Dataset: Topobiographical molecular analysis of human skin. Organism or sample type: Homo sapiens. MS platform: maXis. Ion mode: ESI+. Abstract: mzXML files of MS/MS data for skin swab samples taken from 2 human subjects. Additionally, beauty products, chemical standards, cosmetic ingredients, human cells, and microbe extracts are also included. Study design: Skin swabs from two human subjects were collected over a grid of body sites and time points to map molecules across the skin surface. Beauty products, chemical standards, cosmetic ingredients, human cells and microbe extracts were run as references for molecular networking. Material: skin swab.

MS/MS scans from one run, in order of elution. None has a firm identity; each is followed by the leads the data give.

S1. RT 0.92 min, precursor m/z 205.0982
(115.053, 732) (C9H7+)
(117.057, 348)
(118.063, 609) (C8H8N+ from *c1c[nH]c2ccccc12)
(130.064, 229)
(132.080, 203)
(142.064, 372)
(143.072, 402)
(144.080, 502) (C10H10N+)
(146.059, 2529) (C9H8NO+)
(147.062, 285)
(159.091, 490) (C10H11N2+ tryptophan immonium)
(170.059, 201)
(188.070, 10000) (C11H10NO2+)
(189.073, 1069)
ID: Likely Tryptophan, NC(Cc1c[nH]c2ccccc12)C(=O)O (C11H12N2O2, [M+H]+). Likely class: Indoles and derivatives. Estimated probability 0.83.
Chance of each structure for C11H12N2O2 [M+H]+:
Tryptophan, NC(Cc1c[nH]c2ccccc12)C(=O)O (0.83)
none of these (0.17)

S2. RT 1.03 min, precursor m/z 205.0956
(115.053, 1103) (C9H7+)
(117.056, 892)
(118.064, 699) (C8H8N+ from *c1c[nH]c2ccccc12)
(130.064, 374)
(142.065, 293)
(143.071, 645)
(144.079, 768) (C10H10N+)
(146.059, 3086) (C9H8NO+)
(147.063, 426)
(159.090, 745) (C10H11N2+ tryptophan immonium)
(170.057, 322)
(188.070, 10000) (C11H10NO2+)
(189.072, 1442)
(205.097, 329) (precursor)
ID: Likely Tryptophan, NC(Cc1c[nH]c2ccccc12)C(=O)O (C11H12N2O2, [M+H]+). Likely class: Indoles and derivatives. Estimated probability 0.83.
Chance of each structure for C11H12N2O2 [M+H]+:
Tryptophan, NC(Cc1c[nH]c2ccccc12)C(=O)O (0.83)
none of these (0.17)

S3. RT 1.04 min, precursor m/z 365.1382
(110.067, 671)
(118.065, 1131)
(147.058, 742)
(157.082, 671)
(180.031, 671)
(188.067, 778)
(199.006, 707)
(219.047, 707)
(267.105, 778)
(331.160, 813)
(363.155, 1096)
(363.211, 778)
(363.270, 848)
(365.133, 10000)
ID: Ion formula probably C20H22NaO5+. Another ion of the same compound would help confirm this.

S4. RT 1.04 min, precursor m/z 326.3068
(123.116, 408) (C9H15+)
(127.147, 391)
(128.117, 442)
(145.112, 408)
(149.129, 510)
(157.090, 408)
(167.159, 476)
(216.199, 408)
(249.258, 561) (C18H33+)
(267.265, 1548) (C18H35O+)
(268.269, 629)
(285.277, 10000) (C18H37O2+)
(286.279, 2330)
(303.286, 1428)
ID: Ion formula probably C20H40NO2+. Estimated probability 0.69.

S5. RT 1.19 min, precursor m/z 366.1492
(105.031, 4653) (C5H6NaO+)
(144.039, 5351)
(144.079, 5582)
(146.059, 3722)
(186.086, 4653) (C10H13NNaO+)
(188.068, 10000)
(189.077, 5582)
(203.063, 4653)
(204.974, 4884)
(205.102, 3258)
(283.127, 4653)
(285.275, 5582)
(337.011, 5120)
(337.160, 5818)
ID: Ion formula probably C16H25NNaO7+. Another ion of the same compound would help confirm this. Estimated probability 0.68.

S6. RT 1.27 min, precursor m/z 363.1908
(117.052, 4375)
(118.065, 8750) (C8H8N+)
(146.056, 4583)
(147.058, 5625)
(159.072, 5415)
(164.081, 4583)
(188.070, 10000) (C11H10NO2+)
(189.074, 8540) (C8H13O5+)
(204.030, 5000) (C10H6NO4+)
(205.095, 7710) (C11H13N2O2+)
(232.070, 4375)
(305.001, 4583)
(328.121, 4583)
(329.051, 4583)
ID: Ion formula probably C19H27N2O5+. Estimated probability 0.81.

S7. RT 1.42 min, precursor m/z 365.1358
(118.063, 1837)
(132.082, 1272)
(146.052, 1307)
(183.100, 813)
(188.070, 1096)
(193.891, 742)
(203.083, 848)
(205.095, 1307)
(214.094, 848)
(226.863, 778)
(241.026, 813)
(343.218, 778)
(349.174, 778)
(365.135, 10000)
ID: Ion formula probably C20H22NaO5+. Another ion of the same compound would help confirm this.

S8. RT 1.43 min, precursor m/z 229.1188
(111.056, 677) (C5H7N2O+)
(116.070, 1108) (C5H10NO2+)
(117.063, 707)
(118.085, 3262) (C5H12NO2+)
(149.058, 1046) (C9H9O2+)
(149.132, 769)
(176.144, 739)
(181.949, 707)
(183.112, 10000) (C9H15N2O2+)
(184.115, 707)
(186.956, 1169)
(193.158, 831)
(196.134, 739)
(229.115, 1293) (precursor)
ID: Ion formula probably C10H17N2O4+. Estimated probability 0.61.
Chance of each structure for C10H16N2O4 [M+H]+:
Pyroglutamylvaline, CC(C)C(NC(=O)C1CCC(=O)N1)C(=O)O (0.21)
none of these (0.79)

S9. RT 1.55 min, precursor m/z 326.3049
(95.083, 581) (C7H11+)
(104.077, 377)
(117.091, 549) (C6H13O2+)
(123.112, 1005)
(145.117, 377)
(151.148, 534) (C11H19+)
(215.201, 581) (C13H27O2+)
(229.213, 675) (C14H29O2+)
(234.293, 424)
(267.269, 1648) (C18H35O+)
(285.277, 10000) (C18H37O2+)
(286.281, 1758)
(303.285, 1821)
(304.291, 549)
ID: Ion formula probably C20H40NO2+. This scan alone may not settle the call. Estimated probability 0.75.

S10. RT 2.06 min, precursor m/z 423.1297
(111.044, 1475) (C6H7O2+)
(123.042, 2693) (C7H7O2+)
(124.046, 1089)
(139.038, 5098) (C7H7O3+)
(147.042, 1699) (C9H7O2+)
(175.077, 801)
(223.094, 2981) (C12H15O4+)
(225.108, 1987) (C12H17O4+)
(261.144, 833)
(274.074, 1763)
(291.085, 10000) (C15H15O6+)
(292.086, 1666)
(313.157, 930)
(387.108, 897) (C20H19O8+)
ID: [M+H]+ of C20H22O10; a weak lead is Oc1ccc(C2Oc3cc(OC4OCC(O)C(O)C4O)cc(O)c3CC2O)cc1O or something close to it. Likely class: Flavonoids. Estimated probability 0.58.
Chance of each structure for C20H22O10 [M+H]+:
OCC1OC(Oc2cc(O)c3c(c2)OC(c2ccc(O)c(O)c2)C(O)C3)C(O)C1O (0.09)
OCC1OC(OC2Cc3c(O)cc(O)cc3OC2c2ccc(O)c(O)c2)C(O)C1O (0.09)
Oc1ccc(C2Oc3cc(OC4OCC(O)C(O)C4O)cc(O)c3CC2O)cc1O (0.07)
Oc1cc(OC2OCC(O)C(O)C2O)c2c(c1)OC(c1ccc(O)c(O)c1)C(O)C2 (0.03)
none of these (0.72)

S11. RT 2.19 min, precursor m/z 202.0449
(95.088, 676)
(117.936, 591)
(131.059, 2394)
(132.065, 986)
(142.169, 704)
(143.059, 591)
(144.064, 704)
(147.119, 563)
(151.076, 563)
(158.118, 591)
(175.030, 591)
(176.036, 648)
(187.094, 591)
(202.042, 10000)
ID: Likely Thiabendazole, c1ccc2[nH]c(-c3cscn3)nc2c1 (C10H7N3S, [M+H]+).

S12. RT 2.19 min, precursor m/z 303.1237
(103.056, 613)
(122.035, 2406)
(134.095, 660)
(137.059, 10000) (C8H9O2+)
(138.062, 1816)
(143.074, 566)
(151.034, 707)
(163.037, 590) (C9H7O3+)
(168.104, 660)
(241.081, 731)
(273.108, 1486) (C16H17O4+)
(279.030, 590)
(286.116, 590)
(295.172, 637)
ID: Ion formula probably C17H19O5+. Estimated probability 0.77.

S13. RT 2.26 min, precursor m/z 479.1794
(97.027, 1321) (C5H5O2+)
(182.057, 1370)
(185.080, 5161) (C9H13O4+)
(194.057, 1687)
(197.080, 1638) (C10H13O4+)
(209.080, 10000) (C11H13O4+)
(221.078, 1711) (C12H13O4+)
(227.088, 8633) (C11H15O5+)
(251.088, 2935) (C13H15O5+)
(263.087, 1541) (C14H15O5+)
(281.101, 3032) (C14H17O6+)
(299.113, 2152) (C14H19O7+)
(311.111, 2593) (C15H19O7+)
(317.121, 1296) (C14H21O8+)
ID: [M+H]+ of C20H30O13; probably Kelampayoside A, COc1cc(OC2OC(COC3OCC(O)(CO)C3O)C(O)C(O)C2O)cc(OC)c1OC or a near isomer. Likely class: Organooxygen compounds. Estimated probability 0.86.
Chance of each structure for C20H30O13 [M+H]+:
Kelampayoside A, COc1cc(OC2OC(COC3OCC(O)(CO)C3O)C(O)C(O)C2O)cc(OC)c1OC (0.23)
COc1cc(OC2OC(COC3OCC(O)C(O)C3O)C(O)C(O)C2O)cc(OC)c1OC (0.03)
none of these (0.74)

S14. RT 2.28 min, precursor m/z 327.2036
(95.084, 1143) (C7H11+)
(107.047, 1686) (C7H7O+)
(109.101, 1486) (C8H13+)
(133.085, 9829) (C6H13O3+)
(134.089, 1829)
(149.093, 1628)
(177.110, 3772) (C8H17O4+)
(239.147, 1400) (C10H23O6+)
(267.264, 2000)
(283.175, 1771) (C12H27O7+)
(285.276, 10000)
(286.276, 2086)
(303.284, 1571)
(327.199, 5142) (precursor)
ID: Ion formula probably C14H31O8+. Estimated probability 0.79.

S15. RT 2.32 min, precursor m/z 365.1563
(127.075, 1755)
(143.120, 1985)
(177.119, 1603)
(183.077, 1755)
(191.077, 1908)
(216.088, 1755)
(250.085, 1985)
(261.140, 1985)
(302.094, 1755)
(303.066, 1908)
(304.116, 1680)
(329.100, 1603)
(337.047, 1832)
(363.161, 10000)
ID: Ion formula probably C14H30KO8+. Another ion of the same compound would help confirm this.

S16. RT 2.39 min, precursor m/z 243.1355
(110.070, 1320)
(132.101, 6699) (C6H14NO2+)
(133.102, 1389)
(153.099, 1007)
(187.087, 1423)
(197.127, 10000) (C10H17N2O2+)
(198.133, 1528)
(205.119, 1389) (C8H17N2O4+)
(207.137, 1284)
(208.139, 1077)
(211.129, 1111)
(225.121, 1632) (C11H17N2O3+)
(241.139, 6318)
(243.132, 6074) (precursor)
ID: Ion formula probably C11H19N2O4+. This scan alone may not settle the call. Estimated probability 0.65.
Chance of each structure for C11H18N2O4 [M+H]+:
Pyroglutamylleucine, CC(C)CC(NC(=O)C1CCC(=O)N1)C(=O)O (0.19)
PyroglutamylIsoleucine, CCC(C)C(NC(=O)C1CCC(=O)N1)C(=O)O (0.08)
none of these (0.73)

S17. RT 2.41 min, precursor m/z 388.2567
(95.084, 590) (C7H11+)
(123.080, 781) (C8H11O+)
(133.084, 4736) (C6H13O3+ from *CCOCCOCCO)
(177.111, 2727) (C8H17O4+ from *CCOCCOCCOCCO)
(178.113, 694)
(189.127, 662) (C13H17O+)
(207.136, 3540) (C13H19O2+)
(208.139, 726)
(221.138, 981)
(283.175, 734) (C12H27O7+ from *OCCOCCOCCOCCOCCOCCO)
(327.197, 1028) (C14H31O8+ from *OCCOCCOCCOCCOCCOCCOCCO)
(371.225, 10000) (C16H35O9+)
(372.227, 2695)
(388.253, 837) (precursor)
ID: Likely Octaethylene glycol, OCCOCCOCCOCCOCCOCCOCCOCCO (C16H34O9, [M+NH4]+). Likely class: Organooxygen compounds. Estimated probability 0.81.
Chance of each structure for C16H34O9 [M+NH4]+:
Octaethylene glycol, OCCOCCOCCOCCOCCOCCOCCOCCO (0.81)
none of these (0.19)

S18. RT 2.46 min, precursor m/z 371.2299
(133.085, 10000) (C6H13O3+)
(134.088, 517)
(175.090, 724)
(177.111, 4346) (C8H17O4+)
(178.115, 552)
(221.143, 690)
(239.149, 552) (C10H23O6+)
(265.155, 586)
(283.176, 1224) (C12H27O7+)
(327.197, 1017) (C14H31O8+)
(328.198, 742)
(369.122, 517)
(369.168, 776)
(371.225, 4568) (precursor)
ID: Ion formula probably C16H35O9+. Estimated probability 0.60.

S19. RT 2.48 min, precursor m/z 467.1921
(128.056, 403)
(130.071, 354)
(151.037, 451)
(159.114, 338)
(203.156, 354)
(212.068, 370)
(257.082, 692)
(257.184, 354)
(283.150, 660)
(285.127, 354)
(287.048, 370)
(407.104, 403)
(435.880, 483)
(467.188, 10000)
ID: Ion formula probably C21H32NaO10+. Another ion of the same compound would help confirm this.

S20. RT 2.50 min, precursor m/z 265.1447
(111.043, 2103) (C6H7O2+)
(115.053, 1239) (C9H7+)
(128.060, 1412)
(129.068, 1210) (C10H9+)
(147.080, 1383) (C10H11O+)
(175.073, 1383) (C11H11O2+)
(193.085, 3689) (C11H13O3+)
(194.085, 1383)
(196.095, 1210)
(199.110, 1153) (C14H15O+)
(247.131, 1815) (C15H19O3+)
(249.110, 1989) (C14H17O4+)
(251.082, 1355)
(265.142, 10000) (precursor)
ID: Ion formula probably C15H21O4+. Estimated probability 0.68.
Chance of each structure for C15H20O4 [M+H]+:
Coronopilin, C=C1C(=O)OC2C1CCC(C)C1(O)CCC(=O)C21C (0.13)
none of these (0.87)

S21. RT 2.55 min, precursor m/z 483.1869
(137.058, 2205)
(138.064, 575)
(151.074, 714)
(247.092, 466) (C12H16NaO4+)
(255.135, 419)
(267.150, 466)
(283.145, 435)
(294.083, 419)
(301.114, 590) (C10H21O10+)
(315.124, 1087)
(447.319, 435)
(481.141, 435)
(481.244, 435)
(483.181, 10000) (precursor)
ID: [M+Na]+ of C21H32O11; a weak lead is CC(CCc1ccc(O)cc1)OC1OC(COC2OCC(O)(CO)C2O)C(O)C(O)C1O or something close to it. Another ion of the same compound would help confirm this. Estimated probability 0.54.

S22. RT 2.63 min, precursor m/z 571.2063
(167.068, 1188) (C9H11O3+)
(181.048, 10000) (C9H9O4+)
(182.050, 2063)
(213.042, 1312)
(219.100, 1500) (C13H15O3+)
(235.093, 1094) (C13H15O4+)
(239.089, 1156) (C12H15O5+)
(283.072, 1000) (C20H11O2+)
(283.152, 906) (C15H23O5+)
(325.087, 1000) (C15H17O8+)
(337.098, 1031) (C9H21O13+)
(337.131, 906)
(343.099, 2156) (C15H19O9+)
(569.195, 1250)
ID: Ion C26H35O14+, likely [M+H]+ of C26H34O14; structure open. This scan alone may not settle the call. Estimated probability 0.72.

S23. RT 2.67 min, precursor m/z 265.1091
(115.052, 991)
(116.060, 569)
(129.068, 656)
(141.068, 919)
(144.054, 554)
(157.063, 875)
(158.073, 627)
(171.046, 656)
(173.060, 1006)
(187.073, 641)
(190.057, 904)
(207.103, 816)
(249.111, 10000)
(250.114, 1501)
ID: Ion formula probably C14H17O5+.

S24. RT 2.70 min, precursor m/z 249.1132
(105.067, 638)
(115.053, 1304) (C9H7+)
(128.061, 499)
(129.066, 527)
(131.084, 596) (C10H11+)
(141.071, 444)
(144.054, 444)
(159.078, 971) (C11H11O+)
(173.058, 832) (C11H9O2+)
(187.074, 832) (C12H11O2+)
(191.067, 499) (C11H11O3+)
(191.102, 444)
(221.114, 541) (C13H17O3+)
(249.111, 10000) (precursor)
ID: Ion formula probably C14H17O4+. Estimated probability 0.59.

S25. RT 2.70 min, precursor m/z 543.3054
(133.085, 2312) (C6H13O3+)
(155.071, 2274)
(177.110, 4163) (C8H17O4+)
(181.047, 1272) (C9H9O4+)
(261.132, 2659) (C12H21O6+)
(287.147, 1696) (C14H23O6+)
(305.161, 3679) (C14H25O7+)
(327.201, 1176) (C14H31O8+)
(349.179, 1445)
(411.227, 1233)
(455.250, 1137) (C20H39O11+)
(499.271, 1465) (C22H43O12+)
(541.192, 1292)
(543.302, 10000) (precursor)
ID: Ion formula probably C24H47O13+. Estimated probability 0.59.
Chance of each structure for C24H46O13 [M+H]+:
O=C(O)CCCCC(=O)OCCOCCOCCOCCOCCOCCOCCOCCOCCO (0.12)
O=C(CCCCC(=O)OCCOCCOCCOCCOCCO)OCCOCCOCCOCCO (in silico) (0.07)
none of these (0.81)

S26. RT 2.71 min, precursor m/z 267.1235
(116.059, 1570)
(128.061, 773)
(141.069, 966) (C11H9+)
(159.063, 822) (C7H11O4+)
(173.058, 1063) (C11H9O2+)
(187.073, 822) (C12H11O2+)
(189.090, 773) (C12H13O2+)
(219.098, 1063) (C13H15O3+)
(223.124, 1063)
(231.137, 724)
(247.103, 966)
(249.110, 10000) (C14H17O4+)
(265.139, 1039)
(267.120, 845) (precursor)
ID: Ion formula probably C14H19O5+. This scan alone may not settle the call. Estimated probability 0.75.

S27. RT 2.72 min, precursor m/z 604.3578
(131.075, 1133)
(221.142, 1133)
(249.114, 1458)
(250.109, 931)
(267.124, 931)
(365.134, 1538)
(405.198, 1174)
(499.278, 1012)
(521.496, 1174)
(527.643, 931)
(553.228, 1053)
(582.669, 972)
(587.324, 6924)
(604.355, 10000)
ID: Ion formula probably C26H54NO14+. This scan alone may not settle the call.

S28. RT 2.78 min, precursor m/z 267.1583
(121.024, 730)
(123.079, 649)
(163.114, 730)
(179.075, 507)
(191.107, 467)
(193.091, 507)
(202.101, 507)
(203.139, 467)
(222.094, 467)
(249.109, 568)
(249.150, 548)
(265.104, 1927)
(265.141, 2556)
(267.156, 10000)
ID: Ion formula probably C15H23O4+. This scan alone may not settle the call.

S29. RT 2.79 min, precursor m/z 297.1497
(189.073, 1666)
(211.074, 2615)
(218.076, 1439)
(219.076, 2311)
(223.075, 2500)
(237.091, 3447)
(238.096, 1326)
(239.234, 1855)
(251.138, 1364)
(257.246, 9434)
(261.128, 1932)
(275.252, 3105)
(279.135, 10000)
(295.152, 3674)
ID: Ion formula probably C19H21O3+. Some main peaks are unassigned, so the spectrum may be mixed.
